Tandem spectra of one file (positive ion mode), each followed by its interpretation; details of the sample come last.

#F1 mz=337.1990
71.0500 3 C4H7O+
81.0707 4 C6H9+
93.0707 3 C7H9+
95.0491 5 C6H7O+
99.0440 7 C5H7O2+
107.0856 5 C8H11+
109.0648 5 C7H9O+
111.0815 3 C7H11O+
123.0805 5 C8H11O+
125.0976 4
127.0768 3
133.0649 8 C9H9O+
135.0819 3
149.0978 4
153.0910 5 C9H13O2+ (loss of C10H16O3)
164.0728 4
221.0788 4
279.1418 3
303.1627 3
319.1569 3
321.1732 4
337.2038 100 C19H29O5+ precursor
Which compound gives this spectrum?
Best ion formula, uncertain: C19H29O5+. This spectrum alone may not be enough to confirm it. tR 2.8 min.

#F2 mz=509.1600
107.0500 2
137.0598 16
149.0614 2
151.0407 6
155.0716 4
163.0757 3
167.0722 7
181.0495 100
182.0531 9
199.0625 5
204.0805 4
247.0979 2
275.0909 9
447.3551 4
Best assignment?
Candidate ion formulas, none certain: C19H29N2O14+ (90% of fragment height). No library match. tR 2.9 min.

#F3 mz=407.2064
59.0497 3 C3H7O+
71.0499 3 C4H7O+
83.0497 3 C5H7O+
95.0500 4 C6H7O+
99.0440 6 C5H7O2+
107.0866 4 C8H11+
109.0660 4 C7H9O+
121.0659 3 C8H9O+
123.0818 4
125.0613 3
125.0976 5
153.0928 3
163.0765 3 C10H11O2+
165.0930 3
167.0723 3
179.0710 3 C10H11O3+
181.0520 5
251.0919 3 C13H15O5+ (loss of C7H17NaO2)
251.1285 5 C14H19O4+ (loss of C6H13NaO3)
389.1931 7 C20H30NaO6+ (loss of H2O)
391.2152 3
407.2051 100 C20H32NaO7+ precursor
Best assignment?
C20H32NaO7+; most likely C20H32O7 as [M+Na]+. No structure assigned. A better scan would help confirm this. tR 2.9 min.

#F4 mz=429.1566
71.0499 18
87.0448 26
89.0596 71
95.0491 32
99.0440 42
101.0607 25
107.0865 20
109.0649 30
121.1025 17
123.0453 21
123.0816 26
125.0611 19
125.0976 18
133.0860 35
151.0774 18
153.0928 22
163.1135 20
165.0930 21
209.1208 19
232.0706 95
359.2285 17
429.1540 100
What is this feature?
Small ions: 123.0816 C8H11O+, 123.0453 C7H7O2+, 107.0865 C8H11+, 101.0607 C5H9O2+, 89.0596 C4H9O2+, 87.0448 C4H7O2+, 71.0499 C4H7O+. Possible markers: 89.0596 (polyethylene glycol unit). No confident formula. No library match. tR 2.9 min.

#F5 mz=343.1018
81.0336 7 C5H5O+
81.0699 5 C6H9+
85.0284 7 C4H5O2+
95.0491 7 C6H7O+
95.0856 5 C7H11+
97.0648 5 C6H9O+
99.0440 11 C5H7O2+
109.0646 5 C7H9O+
111.0804 5 C7H11O+
123.0818 5
125.0611 5
125.0962 5 C8H13O+
127.0755 10 C7H11O2+
137.0601 6 C8H9O2+
140.0468 6
155.0704 6 C8H11O3+ (loss of C7H8O6)
181.0495 100 C9H9O4+ (loss of C6H10O5)
182.0530 11
291.1627 7
307.1949 6
309.1689 9
325.0910 5 C15H17O8+ (loss of H2O)
Which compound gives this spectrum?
C15H19O9+; most likely C15H18O9 as [M+H]+. No structure assigned. tR 2.9 min.

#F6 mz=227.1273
83.0492 22 C5H7O+ (loss of C7H12O3)
97.1022 24 C7H13+ (loss of C5H6O4)
105.9348 22
107.0856 25 C8H11+ (loss of C4H8O4)
109.1012 43 C8H13+ (loss of C4H6O4)
111.0441 58 C6H7O2+ (loss of C6H12O2)
121.1027 23
125.0963 36 C8H13O+ (loss of C4H6O3)
128.9509 42
135.1170 26 C10H15+ (loss of C2H4O4)
145.1013 23 C11H13+ (loss of CH6O4)
146.9616 33
151.1138 23
153.1274 42 C10H17O+ (loss of C2H2O3)
163.1117 58 C11H15O+ (loss of CH2O2 + H2O)
163.9402 100
167.0726 36
181.1223 49 C11H17O2+ (loss of CH2O2)
181.9534 66
186.9590 37
191.1068 77 C12H15O2+ (loss of 2 H2O)
209.1174 23 C12H17O3+ (loss of H2O)
Best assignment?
The ion is C12H19O4+. Possibly formed in the source. tR 2.9 min.

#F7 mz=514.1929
81.0335 4
85.0292 3
97.0293 2
109.0287 3
125.0600 5 C7H9O2+
127.0390 3
133.1013 4 C10H13+
137.0980 2
151.0390 100 C8H7O3+
152.0423 12
153.0546 8 C8H9O3+
169.0495 19 C8H9O4+
185.0809 25 C9H13O4+
186.0843 3
191.1432 6 C13H19O+
209.1568 3
295.0800 9 C14H15O7+
313.0907 7 C14H17O8+
410.1410 3
447.3554 3
Annotation?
[M+NH4]+ of C23H28O12; a weak lead is COc1cc(C(=O)OCC2OC(Oc3cc(OC)c(OC)c(OC)c3)C(O)C(O)C2O)ccc1O or something close to it. tR 2.9 min.
Structure candidates for C23H28O12 [M+NH4]+, most likely first: COc1cc(C(=O)OCC2OC(Oc3cc(OC)c(OC)c(OC)c3)C(O)C(O)C2O)ccc1O: 0.30; something else: 0.70

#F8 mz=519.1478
71.0497 3 C4H7O+
87.0448 12 C4H7O2+
89.0604 6 C4H9O2+
95.0495 4 C6H7O+
99.0445 9 C5H7O2+
107.0862 6 C8H11+
109.0291 4 C6H5O2+
121.0654 4 C8H9O+
123.0452 3 C7H7O2+
123.0811 4 C8H11O+
125.0613 4
127.0767 5
133.0873 5
135.0818 4
165.0923 3 C10H13O2+
167.0722 3
181.0492 23 C9H9O4+
189.0910 4 C12H13O2+
209.1182 4 C12H17O3+
394.2452 3
447.3560 3
519.1467 100 C23H28NaO12+ precursor
Which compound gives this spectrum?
C23H28NaO12+; most likely C23H28O12 as [M+Na]+. No structure assigned. A better scan would help confirm this. tR 2.9 min.

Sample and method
Organism: Homo sapiens
Acquired on: Q Exactive
Preparation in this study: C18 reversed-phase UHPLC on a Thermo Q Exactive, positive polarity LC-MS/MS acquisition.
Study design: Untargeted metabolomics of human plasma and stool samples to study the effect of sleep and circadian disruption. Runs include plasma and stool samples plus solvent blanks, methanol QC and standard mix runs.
Method: C18 RP-UHPLC, positive mode, Q Exactive
Material: feces
Project: ONR HumanStudy
